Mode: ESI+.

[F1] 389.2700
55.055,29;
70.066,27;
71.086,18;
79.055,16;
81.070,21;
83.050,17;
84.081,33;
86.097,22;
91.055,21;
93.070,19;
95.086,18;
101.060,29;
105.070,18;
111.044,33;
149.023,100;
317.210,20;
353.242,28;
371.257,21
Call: By mass alone: 111.044 C6H7O2+, 105.070 C8H9+, 101.060 C5H9O2+, 95.086 C7H11+, 93.070 C7H9+, 91.055 C7H7+, 86.097 C5H12N+, 84.081 C5H10N+, 83.050 C5H7O+, 81.070 C6H9+, 79.055 C6H7+, 71.086 C5H11+, 70.066 C4H8N+, 55.055 C4H7+. Commonly read as 91.055 (benzyl or tropylium), 86.097 (leucine or isoleucine immonium), 84.081 (lysine or pipecolate immonium), though other structures fit. No formula scored well. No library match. Retention time: 2.5 min.

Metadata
Instrument: Q Exactive Plus
Method: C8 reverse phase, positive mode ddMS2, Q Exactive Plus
Run type: pooled QC
Data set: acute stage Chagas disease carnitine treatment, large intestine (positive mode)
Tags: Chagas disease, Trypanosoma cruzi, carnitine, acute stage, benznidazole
